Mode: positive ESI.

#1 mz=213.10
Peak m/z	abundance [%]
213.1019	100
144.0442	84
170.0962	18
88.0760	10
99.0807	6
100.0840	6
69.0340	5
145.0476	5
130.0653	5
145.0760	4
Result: Fragments with one fitting formula: 130.0653 C9H8N+, 88.0760 C4H10NO+, 69.0340 C4H5O+. Eluted at 2.6 min.

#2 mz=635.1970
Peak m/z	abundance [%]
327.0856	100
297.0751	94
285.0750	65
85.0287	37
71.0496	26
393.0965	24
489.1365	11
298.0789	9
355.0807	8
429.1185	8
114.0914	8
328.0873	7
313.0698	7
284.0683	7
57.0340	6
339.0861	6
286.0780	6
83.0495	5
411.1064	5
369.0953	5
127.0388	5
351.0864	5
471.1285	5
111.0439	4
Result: Fragments with one fitting formula: 114.0914 C6H12NO+, 85.0287 C4H5O2+, 83.0495 C5H7O+, 71.0496 C4H7O+, 57.0340 C3H5O+. Eluted at 2.6 min.

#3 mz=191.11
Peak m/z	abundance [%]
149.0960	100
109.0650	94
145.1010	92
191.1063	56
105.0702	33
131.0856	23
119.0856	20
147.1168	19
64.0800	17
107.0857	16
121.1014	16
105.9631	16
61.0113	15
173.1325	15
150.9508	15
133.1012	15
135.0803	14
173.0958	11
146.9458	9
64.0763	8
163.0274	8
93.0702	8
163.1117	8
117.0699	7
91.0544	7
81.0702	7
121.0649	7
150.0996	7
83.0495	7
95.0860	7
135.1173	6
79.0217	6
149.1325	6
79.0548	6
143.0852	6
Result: No annotation. Eluted at 2.8 min.

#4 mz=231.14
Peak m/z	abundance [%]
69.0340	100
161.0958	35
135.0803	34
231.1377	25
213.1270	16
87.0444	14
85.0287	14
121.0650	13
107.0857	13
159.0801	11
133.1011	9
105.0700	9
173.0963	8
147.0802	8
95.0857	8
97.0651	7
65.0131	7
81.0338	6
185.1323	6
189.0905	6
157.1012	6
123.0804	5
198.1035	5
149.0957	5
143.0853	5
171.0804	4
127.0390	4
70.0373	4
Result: Fragments with one fitting formula: 157.1012 C12H13+, 121.0650 C8H9O+, 107.0857 C8H11+, 105.0700 C8H9+, 97.0651 C6H9O+, 95.0857 C7H11+, 87.0444 C4H7O2+, 85.0287 C4H5O2+, 81.0338 C5H5O+, 69.0340 C4H5O+. Eluted at 2.8 min.

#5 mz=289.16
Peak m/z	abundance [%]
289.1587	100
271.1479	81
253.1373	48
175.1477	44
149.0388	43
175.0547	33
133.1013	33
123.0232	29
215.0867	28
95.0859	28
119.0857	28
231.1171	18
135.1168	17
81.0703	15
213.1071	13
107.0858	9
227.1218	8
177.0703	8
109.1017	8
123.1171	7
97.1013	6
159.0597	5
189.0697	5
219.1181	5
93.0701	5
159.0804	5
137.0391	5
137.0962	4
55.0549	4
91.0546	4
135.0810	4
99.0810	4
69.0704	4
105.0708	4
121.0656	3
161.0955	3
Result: Fragments with one fitting formula: 137.0962 C9H13O+, 123.1171 C9H15+, 119.0857 C9H11+, 109.1017 C8H13+, 107.0858 C8H11+, 97.1013 C7H13+, 95.0859 C7H11+, 93.0701 C7H9+, 91.0546 C7H7+, 81.0703 C6H9+, 55.0549 C4H7+. Eluted at 2.8 min.

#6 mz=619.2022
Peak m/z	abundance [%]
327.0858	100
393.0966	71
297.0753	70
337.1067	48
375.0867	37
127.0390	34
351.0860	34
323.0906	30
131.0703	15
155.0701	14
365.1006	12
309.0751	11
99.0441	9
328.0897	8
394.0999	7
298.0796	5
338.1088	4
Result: Fragments with one fitting formula: 127.0390 C6H7O3+, 99.0441 C5H7O2+. Eluted at 2.9 min.

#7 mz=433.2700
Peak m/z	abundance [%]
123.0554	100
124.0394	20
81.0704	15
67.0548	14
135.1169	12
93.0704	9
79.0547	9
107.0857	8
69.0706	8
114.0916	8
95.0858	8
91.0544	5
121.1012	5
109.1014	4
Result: Fragments with one fitting formula: 124.0394 C6H6NO2+, 123.0554 C6H7N2O+, 114.0916 C6H12NO+, 107.0857 C8H11+, 95.0858 C7H11+, 93.0704 C7H9+, 91.0544 C7H7+, 81.0704 C6H9+, 79.0547 C6H7+, 69.0706 C5H9+, 67.0548 C5H7+. Eluted at 2.9 min.

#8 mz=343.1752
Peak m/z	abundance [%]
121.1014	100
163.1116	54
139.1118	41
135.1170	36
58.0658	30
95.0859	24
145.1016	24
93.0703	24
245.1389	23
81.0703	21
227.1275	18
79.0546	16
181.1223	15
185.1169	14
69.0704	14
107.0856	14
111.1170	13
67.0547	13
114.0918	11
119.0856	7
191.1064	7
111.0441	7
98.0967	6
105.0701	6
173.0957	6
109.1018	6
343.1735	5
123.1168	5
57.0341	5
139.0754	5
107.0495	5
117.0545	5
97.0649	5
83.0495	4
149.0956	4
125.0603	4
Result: Fragments with one fitting formula: 145.1016 C11H13+, 123.1168 C9H15+, 119.0856 C9H11+, 114.0918 C6H12NO+, 111.1170 C8H15+, 111.0441 C6H7O2+, 109.1018 C8H13+, 107.0856 C8H11+, 105.0701 C8H9+, 98.0967 C6H12N+, 95.0859 C7H11+, 93.0703 C7H9+, 81.0703 C6H9+, 79.0546 C6H7+, 69.0704 C5H9+, 67.0547 C5H7+, 58.0658 C3H8N+, 57.0341 C3H5O+. Eluted at 2.9 min.

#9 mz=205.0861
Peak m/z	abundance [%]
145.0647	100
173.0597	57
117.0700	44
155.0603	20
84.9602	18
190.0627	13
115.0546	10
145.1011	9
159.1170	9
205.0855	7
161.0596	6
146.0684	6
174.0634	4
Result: Fragments with one fitting formula: 145.1011 C11H13+, 117.0700 C9H9+, 115.0546 C9H7+. Eluted at 2.9 min.

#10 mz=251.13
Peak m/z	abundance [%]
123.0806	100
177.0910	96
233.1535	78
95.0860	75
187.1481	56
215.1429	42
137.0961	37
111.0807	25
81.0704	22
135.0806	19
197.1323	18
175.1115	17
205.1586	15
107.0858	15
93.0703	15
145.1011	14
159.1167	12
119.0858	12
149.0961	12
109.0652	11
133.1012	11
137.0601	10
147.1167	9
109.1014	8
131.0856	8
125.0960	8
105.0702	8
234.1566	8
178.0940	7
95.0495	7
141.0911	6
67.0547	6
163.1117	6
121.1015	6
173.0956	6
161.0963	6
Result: Fragments with one fitting formula: 159.1167 C12H15+, 145.1011 C11H13+, 131.0856 C10H11+, 119.0858 C9H11+, 111.0807 C7H11O+, 109.1014 C8H13+, 109.0652 C7H9O+, 107.0858 C8H11+, 105.0702 C8H9+, 95.0860 C7H11+, 95.0495 C6H7O+, 93.0703 C7H9+, 81.0704 C6H9+, 67.0547 C5H7+. Eluted at 3.2 min.

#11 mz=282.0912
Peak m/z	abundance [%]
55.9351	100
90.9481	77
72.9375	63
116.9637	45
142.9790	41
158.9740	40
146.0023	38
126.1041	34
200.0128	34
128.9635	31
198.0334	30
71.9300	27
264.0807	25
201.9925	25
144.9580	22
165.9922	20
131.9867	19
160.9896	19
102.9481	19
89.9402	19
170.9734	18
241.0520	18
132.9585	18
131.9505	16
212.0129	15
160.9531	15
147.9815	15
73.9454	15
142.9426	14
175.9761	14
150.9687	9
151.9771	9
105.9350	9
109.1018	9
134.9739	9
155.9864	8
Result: Fragments with one fitting formula: 109.1018 C8H13+. Eluted at 3.2 min.

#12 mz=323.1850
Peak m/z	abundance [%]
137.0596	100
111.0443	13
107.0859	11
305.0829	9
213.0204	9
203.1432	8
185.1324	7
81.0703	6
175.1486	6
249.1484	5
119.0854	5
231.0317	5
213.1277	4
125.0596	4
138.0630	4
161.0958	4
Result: Fragments with one fitting formula: 111.0443 C6H7O2+, 107.0859 C8H11+, 81.0703 C6H9+. Eluted at 3.2 min.

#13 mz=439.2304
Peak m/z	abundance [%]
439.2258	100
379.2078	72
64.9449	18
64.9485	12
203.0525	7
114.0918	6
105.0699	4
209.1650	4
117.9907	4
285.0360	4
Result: Fragments with one fitting formula: 114.0918 C6H12NO+, 105.0699 C8H9+. Eluted at 3.3 min.

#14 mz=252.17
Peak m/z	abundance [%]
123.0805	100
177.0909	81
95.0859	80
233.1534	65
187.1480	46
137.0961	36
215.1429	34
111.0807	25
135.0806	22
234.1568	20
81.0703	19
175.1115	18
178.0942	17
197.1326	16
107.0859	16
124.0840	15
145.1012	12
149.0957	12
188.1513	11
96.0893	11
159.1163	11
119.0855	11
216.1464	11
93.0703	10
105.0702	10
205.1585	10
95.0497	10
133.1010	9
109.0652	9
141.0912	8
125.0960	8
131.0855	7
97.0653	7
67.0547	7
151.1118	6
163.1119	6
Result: Fragments with one fitting formula: 145.1012 C11H13+, 141.0912 C8H13O2+, 135.0806 C9H11O+, 131.0855 C10H11+, 123.0805 C8H11O+, 119.0855 C9H11+, 111.0807 C7H11O+, 109.0652 C7H9O+, 107.0859 C8H11+, 105.0702 C8H9+, 97.0653 C6H9O+, 95.0859 C7H11+, 95.0497 C6H7O+, 93.0703 C7H9+, 81.0703 C6H9+, 67.0547 C5H7+. Eluted at 3.4 min.

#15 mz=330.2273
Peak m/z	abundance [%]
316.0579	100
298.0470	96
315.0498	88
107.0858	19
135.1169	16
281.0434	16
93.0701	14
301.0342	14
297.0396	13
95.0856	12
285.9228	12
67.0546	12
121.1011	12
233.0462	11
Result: Fragments with one fitting formula: 107.0858 C8H11+, 95.0856 C7H11+, 93.0701 C7H9+, 67.0546 C5H7+. Eluted at 3.5 min.

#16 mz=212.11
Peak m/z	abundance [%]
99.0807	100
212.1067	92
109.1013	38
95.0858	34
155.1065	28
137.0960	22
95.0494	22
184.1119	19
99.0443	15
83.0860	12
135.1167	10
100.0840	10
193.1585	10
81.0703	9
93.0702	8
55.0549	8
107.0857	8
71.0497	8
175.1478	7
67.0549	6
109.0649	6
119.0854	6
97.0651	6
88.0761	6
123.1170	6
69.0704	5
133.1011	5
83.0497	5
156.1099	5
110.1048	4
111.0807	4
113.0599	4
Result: Fragments with one fitting formula: 123.1170 C9H15+, 119.0854 C9H11+, 109.1013 C8H13+, 109.0649 C7H9O+, 107.0857 C8H11+, 99.0807 C6H11O+, 97.0651 C6H9O+, 95.0858 C7H11+, 95.0494 C6H7O+, 93.0702 C7H9+, 88.0761 C4H10NO+, 83.0860 C6H11+, 81.0703 C6H9+, 71.0497 C4H7O+, 67.0549 C5H7+, 55.0549 C4H7+. Eluted at 3.5 min.

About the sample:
Organism or sample type: Euphorbiaceae
Mass spectrometer: Q-Exactive Plus
Preparation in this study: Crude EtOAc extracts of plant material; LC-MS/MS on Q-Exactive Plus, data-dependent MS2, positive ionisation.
Material: plant crude extract
Setting: New Caledonia
Method: Q-Exactive Plus, ddMS2, positive mode
Extract: ethyl acetate
Study: New Caledonian Euphorbiaceae part2
